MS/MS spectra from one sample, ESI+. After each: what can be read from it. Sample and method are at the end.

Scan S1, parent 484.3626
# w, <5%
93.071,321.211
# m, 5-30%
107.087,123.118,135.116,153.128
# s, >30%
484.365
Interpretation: Best ion formula, uncertain: C27H50NO6+. This scan alone may not settle the call. RT 5.0 min.
Assigned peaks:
  484.365 precursor
  153.128 C10H17O+
  135.116 C10H15+
  123.118 C9H15+
  107.087 C8H11+
  93.071 C7H9+

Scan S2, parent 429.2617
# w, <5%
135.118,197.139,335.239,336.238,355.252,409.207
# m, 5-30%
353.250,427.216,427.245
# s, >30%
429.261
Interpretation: The ion is C24H38NaO5+. RT 5.0 min.

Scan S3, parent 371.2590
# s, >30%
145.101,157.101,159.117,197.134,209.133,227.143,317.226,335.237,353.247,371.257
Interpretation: The ion is C24H35O3+. RT 5.0 min.

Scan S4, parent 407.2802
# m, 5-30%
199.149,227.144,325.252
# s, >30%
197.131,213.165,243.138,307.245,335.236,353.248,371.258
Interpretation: The ion is C24H39O5+. This scan alone may not settle the call. RT 5.0 min.

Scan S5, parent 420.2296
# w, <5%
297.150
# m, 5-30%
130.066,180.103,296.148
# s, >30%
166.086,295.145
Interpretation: Best ion formula, uncertain: C25H30N3O3+. RT 5.2 min.
Assigned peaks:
  295.145 C18H19N2O2+
  180.103 C10H14NO2+
  166.086 C9H12NO2+
  130.066 C9H8N+

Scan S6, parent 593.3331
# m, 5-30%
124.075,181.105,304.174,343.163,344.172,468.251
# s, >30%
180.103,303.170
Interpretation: Tentatively Urobilinogen, CCC1=C(C)C(Cc2[nH]c(Cc3[nH]c(CC4NC(=O)C(C)=C4CC)c(C)c3CCC(=O)O)c(CCC(=O)O)c2C)NC1=O (C33H44N4O6, [M+H]+). Likely class: Tetrapyrroles and derivatives. RT 5.5 min.
Assigned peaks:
  468.251 C26H34N3O5+
  343.163 C14H23N4O6+
  303.170 C17H23N2O3+
  180.103 C10H14NO2+
Structure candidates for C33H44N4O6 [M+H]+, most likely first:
  Urobilinogen, CCC1=C(C)C(Cc2[nH]c(Cc3[nH]c(CC4NC(=O)C(C)=C4CC)c(C)c3CCC(=O)O)c(CCC(=O)O)c2C)NC1=O, p=0.69
  CCC1=C(C)C(Cc2[nH]c(Cc3[nH]c(CC4NC(=O)C(CC)=C4C)c(C)c3CCC(=O)O)c(CCC(=O)O)c2C)NC1=O, p=0.06
  not listed, p=0.25

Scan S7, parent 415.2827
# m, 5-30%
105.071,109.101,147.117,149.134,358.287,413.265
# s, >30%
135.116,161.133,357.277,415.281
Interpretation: Low-mass fragments fit 161.133 C12H17+, 147.117 C11H15+, 109.101 C8H13+. RT 5.7 min.

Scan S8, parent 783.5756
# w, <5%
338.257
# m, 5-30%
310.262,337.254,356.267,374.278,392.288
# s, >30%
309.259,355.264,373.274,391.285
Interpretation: Best ion formula, uncertain: C48H79O8+. This scan alone may not settle the call. RT 5.8 min.
Assigned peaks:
  391.285 C24H39O4+
  373.274 C24H37O3+
  355.264 C24H35O2+
  337.254 C24H33O+
  309.259 C23H33+
Structure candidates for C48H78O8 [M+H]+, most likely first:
  CC(CCC(=O)O)C1CCC2C3C(O)CC4CC(OC(=O)CCC(C)C5CCC6C7C(O)CC8CC(O)CCC8(C)C7CC(O)C56C)CCC4(C)C3CCC12C, p=0.24
  CC(CCC(=O)OC1CCC2(C)C(C1)CC(O)C1C2CC(O)C2(C)C(C(C)CCC(=O)O)CCC12)C1CCC2C3CCC4CC(O)CCC4(C)C3CC(O)C12C, p=0.06
  CC(CCC(=O)OC1CCC2(C)C(C1)CC(O)C1C2CC(O)C2(C)C(C(C)CCC(=O)O)CCC12)C1CCC2C3C(O)CC4CC(O)CCC4(C)C3CCC12C, p=0.05
  not listed, p=0.65

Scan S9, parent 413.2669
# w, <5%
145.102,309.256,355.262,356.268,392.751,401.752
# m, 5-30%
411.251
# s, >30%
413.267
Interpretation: The ion is C24H38NaO4+. RT 5.8 min.

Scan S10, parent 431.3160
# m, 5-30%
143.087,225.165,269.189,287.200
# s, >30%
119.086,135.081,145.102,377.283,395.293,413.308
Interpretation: The ion is C27H43O4+. Likely class: Steroids and steroid derivatives. RT 5.9 min.
Assigned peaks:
  413.308 C27H41O3+ (loss of H2O)
  225.165 C17H21+
  145.102 C11H13+
  135.081 C9H11O+
  119.086 C9H11+
Structure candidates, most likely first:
  CC(CCCC(C)C1CCC2C3C(O)CC4CC(O)C(O)CC4(C)C3CC(O)C12C)C(=O)O as [M+H-2H2O]+, p=0.13
  CC1=C(CCC(C)CO)OC2CC3C4CCC5CC(O)CCC5(C)C4CC(=O)C3(C)C12 as [M+H]+, p=0.05
  not listed, p=0.82

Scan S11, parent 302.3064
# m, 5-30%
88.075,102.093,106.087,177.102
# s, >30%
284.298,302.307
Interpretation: The ion is C18H40NO2+. RT 5.9 min.

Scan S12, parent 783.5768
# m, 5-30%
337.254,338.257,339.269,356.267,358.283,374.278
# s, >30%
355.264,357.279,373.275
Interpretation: Tentatively CC(CCC(=O)O)C1CCC2C3C(O)CC4CC(OC(=O)CCC(C)C5CCC6C7C(O)CC8CC(O)CCC8(C)C7CC(O)C56C)CCC4(C)C3CCC12C or a related isomer (C48H78O8, [M+H]+). RT 6.1 min.
Assigned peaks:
  373.275 C24H37O3+
  357.279 C24H37O2+
  355.264 C24H35O2+
  339.269 C24H35O+
  337.254 C24H33O+
Structure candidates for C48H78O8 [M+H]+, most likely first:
  CC(CCC(=O)O)C1CCC2C3C(O)CC4CC(OC(=O)CCC(C)C5CCC6C7C(O)CC8CC(O)CCC8(C)C7CC(O)C56C)CCC4(C)C3CCC12C, p=0.38
  CC(CCC(=O)OC1CCC2(C)C(C1)CC(O)C1C2CC(O)C2(C)C(C(C)CCC(=O)O)CCC12)C1CCC2C3CCC4CC(O)CCC4(C)C3CC(O)C12C, p=0.10
  CC(CCC(=O)OC1CCC2(C)C(C1)CC(O)C1C2CC(O)C2(C)C(C(C)CCC(=O)O)CCC12)C1CCC2C3C(O)CC4CC(O)CCC4(C)C3CCC12C, p=0.07
  not listed, p=0.45

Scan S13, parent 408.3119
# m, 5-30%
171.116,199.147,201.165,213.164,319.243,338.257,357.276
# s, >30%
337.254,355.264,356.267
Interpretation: Tentatively 7alpha-hydroxy-3-oxo-5beta-cholan-24-oate, CC(CCC(=O)O)C1CCC2C3C(O)CC4CC(=O)CCC4(C)C3CCC12C or a related isomer (C24H38O4, [M+NH4]+). Likely class: Steroids and steroid derivatives. RT 6.2 min.
Assigned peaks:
  355.264 C24H35O2+ (loss of 2 H2O + NH3)
  337.254 C24H33O+ (loss of H9NO3)
  319.243 C24H31+ (loss of H11NO4)
  213.164 C16H21+
  201.165 C15H21+
Structure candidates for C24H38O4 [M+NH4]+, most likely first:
  7alpha-hydroxy-3-oxo-5beta-cholan-24-oate, CC(CCC(=O)O)C1CCC2C3C(O)CC4CC(=O)CCC4(C)C3CCC12C, p=0.40
  12alpha-hydroxy-3-oxo-5beta-cholan-24-oate, CC(CCC(=O)O)C1CCC2C3CCC4CC(=O)CCC4(C)C3CC(O)C12C, p=0.24
  3beta-Hydroxy-11-oxo-5beta-cholan-24-oic Acid, CC(CCC(=O)O)C1CCC2C3CCC4CC(O)CCC4(C)C3C(=O)CC12C, p=0.06
  CC(CCC(=O)O)C1CCC2C3CC(=O)C4CC(O)CCC4(C)C3CCC12C, p=0.05
  not listed, p=0.25

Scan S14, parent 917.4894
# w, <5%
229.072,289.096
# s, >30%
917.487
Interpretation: The ion is C47H74NaO16+. Another ion of the same compound would help confirm this. RT 6.3 min.

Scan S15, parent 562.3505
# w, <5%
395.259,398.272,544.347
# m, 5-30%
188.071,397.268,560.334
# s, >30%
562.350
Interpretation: The ion is C33H49NNaO5+. This scan alone may not settle the call. RT 6.4 min.

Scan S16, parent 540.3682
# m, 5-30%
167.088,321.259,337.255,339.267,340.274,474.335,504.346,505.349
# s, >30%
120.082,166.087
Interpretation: Likely Phe-DCA, CC(CCC(=O)NC(Cc1ccccc1)C(=O)O)C1CCC2C3CCC4CC(O)CCC4(C)C3CC(O)C12C (C33H49NO5, [M+H]+). Likely class: Steroids and steroid derivatives. RT 6.4 min.
Assigned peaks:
  474.335 C29H46O5+•
  337.255 C24H33O+
  321.259 C24H33+
  166.087 C9H12NO2+ from *NC(Cc1ccccc1)C(=O)O
  120.082 C8H10N+ phenylalanine immonium
Structure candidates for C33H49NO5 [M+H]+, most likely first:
  Phe-DCA, CC(CCC(=O)NC(Cc1ccccc1)C(=O)O)C1CCC2C3CCC4CC(O)CCC4(C)C3CC(O)C12C, p=0.70
  Phenylalanine conjugated chenodeoxycholic acid, CC(CCC(=O)NC(Cc1ccccc1)C(=O)O)C1CCC2C3C(O)CC4CC(O)CCC4(C)C3CCC12C, p=0.04
  not listed, p=0.26

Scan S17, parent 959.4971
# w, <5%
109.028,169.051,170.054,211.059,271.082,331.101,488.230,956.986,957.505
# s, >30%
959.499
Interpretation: The ion is C49H76NaO17+. Another ion of the same compound would help confirm this. RT 6.7 min.

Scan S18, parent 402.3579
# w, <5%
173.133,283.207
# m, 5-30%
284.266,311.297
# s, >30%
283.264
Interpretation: Best ion formula, uncertain: C23H48NO4+. RT 6.8 min.
Assigned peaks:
  311.297 C20H39O2+ (loss of C3H9NO2)
  283.264 C18H35O2+
  173.133 C13H17+

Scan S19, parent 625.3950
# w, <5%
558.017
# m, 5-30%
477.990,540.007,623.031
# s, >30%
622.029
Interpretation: Best ion formula, uncertain: C34H57O10+. This spectrum alone may not be enough to confirm it. Some main peaks are unassigned, so the spectrum may be mixed. RT 6.8 min.

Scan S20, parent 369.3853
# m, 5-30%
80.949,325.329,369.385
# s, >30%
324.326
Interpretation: [M+H]+ of C23H48N2O; probably Stearamidopropyl dimethylamine, CCCCCCCCCCCCCCCCCC(=O)NCCCN(C)C or a near isomer. Likely class: Fatty Acyls. RT 7.3 min.
Assigned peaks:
  369.385 precursor
  324.326 C21H42NO+ (loss of C2H7N)
Structure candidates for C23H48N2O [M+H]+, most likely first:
  Stearamidopropyl dimethylamine, CCCCCCCCCCCCCCCCCC(=O)NCCCN(C)C, p=0.78
  N-[3-(dimethylamino)propyl]-16-methylheptadecanamide, CC(C)CCCCCCCCCCCCCCC(=O)NCCCN(C)C, p=0.03
  not listed, p=0.19

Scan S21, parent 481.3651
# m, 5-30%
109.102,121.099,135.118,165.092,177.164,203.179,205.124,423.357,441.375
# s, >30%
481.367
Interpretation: Likely formula C30H50O3 ([M+Na]+, ion C30H50NaO3+). This scan alone may not settle the call. RT 7.4 min.
Assigned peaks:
  481.367 precursor
  441.375 C30H49O2+ (loss of HNaO)
  205.124 C13H17O2+
  203.179 C15H23+
  165.092 C10H13O2+
  135.118 C10H15+
  109.102 C8H13+

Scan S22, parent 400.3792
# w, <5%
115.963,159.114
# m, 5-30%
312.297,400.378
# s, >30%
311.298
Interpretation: The ion is C24H50NO3+. This scan alone may not settle the call. RT 7.6 min.

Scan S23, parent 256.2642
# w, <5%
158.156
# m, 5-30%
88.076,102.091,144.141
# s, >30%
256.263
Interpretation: Tentatively 6-methyl-N-octylheptanamide, CCCCCCCCNC(=O)CCCCC(C)C or a related isomer (C16H33NO, [M+H]+). RT 7.9 min.
Assigned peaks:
  256.263 precursor
  158.156 C9H20NO+ (loss of C7H14)
  102.091 C5H12NO+
  88.076 C4H10NO+
Structure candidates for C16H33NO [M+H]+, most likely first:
  N-octyloctanamide, CCCCCCCCNC(=O)CCCCCCC, p=0.30
  6-methyl-N-octylheptanamide, CCCCCCCCNC(=O)CCCCC(C)C, p=0.19
  N-(6-methylheptyl)octanamide, CCCCCCCC(=O)NCCCCCC(C)C, p=0.14
  Palmitamide, CCCCCCCCCCCCCCCC(N)=O, p=0.04
  6-methyl-N-(6-methylheptyl)heptanamide, CC(C)CCCCCNC(=O)CCCCC(C)C, p=0.04
  not listed, p=0.29

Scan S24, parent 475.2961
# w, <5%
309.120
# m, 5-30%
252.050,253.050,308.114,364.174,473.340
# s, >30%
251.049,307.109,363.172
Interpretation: Likely formula C28H43O4P ([M+H]+, ion C28H44O4P+). RT 8.4 min.
Assigned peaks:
  363.172 C20H28O4P+
  251.049 C12H12O4P+
Structure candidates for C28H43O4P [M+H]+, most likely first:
  bis(2,4-ditert-butylphenyl) hydrogen phosphate, CC(C)(C)c1ccc(OP(=O)(O)Oc2ccc(C(C)(C)C)cc2C(C)(C)C)c(C(C)(C)C)c1, p=0.30
  bis(2,6-ditert-butylphenyl) hydrogen phosphate, CC(C)(C)c1cccc(C(C)(C)C)c1OP(=O)(O)Oc1c(C(C)(C)C)cccc1C(C)(C)C, p=0.07
  CC(C)(C)CC(C)(C)c1ccc(OP(=O)(O)Oc2ccc(C(C)(C)CC(C)(C)C)cc2)cc1, p=0.04
  bis(3,5-ditert-butylphenyl) hydrogen phosphate, CC(C)(C)c1cc(OP(=O)(O)Oc2cc(C(C)(C)C)cc(C(C)(C)C)c2)cc(C(C)(C)C)c1, p=0.03
  not listed, p=0.56

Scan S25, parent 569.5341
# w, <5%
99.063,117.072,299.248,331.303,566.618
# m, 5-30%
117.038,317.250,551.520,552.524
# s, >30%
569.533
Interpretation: Reads as inorganic or metal-containing ion. This scan alone may not settle the call. RT 8.5 min.

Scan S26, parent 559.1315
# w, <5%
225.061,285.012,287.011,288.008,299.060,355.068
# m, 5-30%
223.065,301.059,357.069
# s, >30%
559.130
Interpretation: Reads as siloxane background ion. This scan alone may not settle the call. RT 8.5 min.

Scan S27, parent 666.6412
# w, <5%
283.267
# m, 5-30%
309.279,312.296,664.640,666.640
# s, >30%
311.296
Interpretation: Candidate ion formulas, none certain: C42H84NO4+, score 0.73. If C42H84NO4+: assigned ions: 311.296 C20H39O2+, 309.279 C20H37O2+. RT 9.2 min.

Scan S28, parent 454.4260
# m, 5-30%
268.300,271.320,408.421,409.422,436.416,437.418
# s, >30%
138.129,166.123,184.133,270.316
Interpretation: Tentatively 10-(octadecylamino)-10-oxodecanoic acid, CCCCCCCCCCCCCCCCCCNC(=O)CCCCCCCCC(=O)O or a related isomer (C28H55NO3, [M+H]+). Likely class: Fatty Acyls. RT 9.3 min.
Assigned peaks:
  436.416 C28H54NO2+ (loss of H2O)
  408.421 C27H54NO+ (loss of CH2O2)
  270.316 C18H40N+
  268.300 C18H38N+
  184.133 C10H18NO2+
  166.123 C10H16NO+
  138.129 C9H16N+
Structure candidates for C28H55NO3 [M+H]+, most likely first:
  10-(octadecylamino)-10-oxodecanoic acid, CCCCCCCCCCCCCCCCCCNC(=O)CCCCCCCCC(=O)O, p=0.69
  not listed, p=0.31

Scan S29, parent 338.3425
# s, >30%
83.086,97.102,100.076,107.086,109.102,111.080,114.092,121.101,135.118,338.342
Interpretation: Likely formula C22H43NO ([M+H]+, ion C22H44NO+). Likely class: Fatty Acyls. RT 9.3 min.
Assigned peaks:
  338.342 precursor
  135.118 C10H15+
  121.101 C9H13+
  114.092 C6H12NO+
  111.080 C7H11O+
  109.102 C8H13+
  107.086 C8H11+
  100.076 C5H10NO+
  97.102 C7H13+
  83.086 C6H11+

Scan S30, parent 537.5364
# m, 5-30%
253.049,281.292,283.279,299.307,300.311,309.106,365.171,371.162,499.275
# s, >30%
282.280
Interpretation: [M+H]+ of C34H68N2O2; probably N-[2-(hexadecanoylamino)ethyl]hexadecanamide, CCCCCCCCCCCCCCCC(=O)NCCNC(=O)CCCCCCCCCCCCCCC or a near isomer. Likely class: Fatty Acyls. RT 9.9 min.
Assigned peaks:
  299.307 C18H39N2O+
  282.280 C18H36NO+
Structure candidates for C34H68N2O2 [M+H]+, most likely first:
  N-[2-(hexadecanoylamino)ethyl]hexadecanamide, CCCCCCCCCCCCCCCC(=O)NCCNC(=O)CCCCCCCCCCCCCCC, p=0.71
  not listed, p=0.29

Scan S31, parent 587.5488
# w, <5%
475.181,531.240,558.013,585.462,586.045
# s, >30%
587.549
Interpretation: The ion is C36H72N2NaO2+. Another ion of the same compound would help confirm this. RT 10.0 min.

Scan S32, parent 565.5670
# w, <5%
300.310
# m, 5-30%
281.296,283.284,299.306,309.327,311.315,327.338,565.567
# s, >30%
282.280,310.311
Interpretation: [M+H]+ of C36H72N2O2; probably N-[2-(hexadecanoylamino)ethyl]octadecanamide, CCCCCCCCCCCCCCCCCC(=O)NCCNC(=O)CCCCCCCCCCCCCCC or a near isomer. Likely class: Fatty Acyls. RT 10.0 min.
Assigned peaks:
  565.567 precursor
  327.338 C20H43N2O+
  310.311 C20H40NO+
  309.327 C20H41N2+
  299.306 C18H39N2O+
  282.280 C18H36NO+
  281.296 C18H37N2+
Structure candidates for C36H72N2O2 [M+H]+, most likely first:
  N-[2-(hexadecanoylamino)ethyl]octadecanamide, CCCCCCCCCCCCCCCCCC(=O)NCCNC(=O)CCCCCCCCCCCCCCC, p=0.73
  not listed, p=0.27

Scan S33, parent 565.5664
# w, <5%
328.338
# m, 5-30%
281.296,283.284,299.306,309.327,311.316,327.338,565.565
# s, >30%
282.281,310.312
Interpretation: [M+H]+ of C36H72N2O2; probably N-[2-(hexadecanoylamino)ethyl]octadecanamide, CCCCCCCCCCCCCCCCCC(=O)NCCNC(=O)CCCCCCCCCCCCCCC or a near isomer. Likely class: Fatty Acyls. RT 10.5 min.
Assigned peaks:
  565.565 precursor
  327.338 C20H43N2O+
  310.312 C20H40NO+
  309.327 C20H41N2+
  299.306 C18H39N2O+
  282.281 C18H36NO+
  281.296 C18H37N2+
Structure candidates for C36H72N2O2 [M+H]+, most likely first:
  N-[2-(hexadecanoylamino)ethyl]octadecanamide, CCCCCCCCCCCCCCCCCC(=O)NCCNC(=O)CCCCCCCCCCCCCCC, p=0.73
  not listed, p=0.27

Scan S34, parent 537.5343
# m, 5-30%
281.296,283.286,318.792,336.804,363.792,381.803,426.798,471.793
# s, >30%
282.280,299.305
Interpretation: Tentatively N-[2-(hexadecanoylamino)ethyl]hexadecanamide, CCCCCCCCCCCCCCCC(=O)NCCNC(=O)CCCCCCCCCCCCCCC or a related isomer (C34H68N2O2, [M+H]+). RT 10.5 min.
Assigned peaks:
  282.280 C18H36NO+
  281.296 C18H37N2+
Structure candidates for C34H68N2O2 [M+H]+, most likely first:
  N-[2-(hexadecanoylamino)ethyl]hexadecanamide, CCCCCCCCCCCCCCCC(=O)NCCNC(=O)CCCCCCCCCCCCCCC, p=0.65
  not listed, p=0.35

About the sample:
Source: Acinonyx jubatus
Acquired on: maXis
Run details: health: healthy; material: feces; time: day 9 of diet change
Study: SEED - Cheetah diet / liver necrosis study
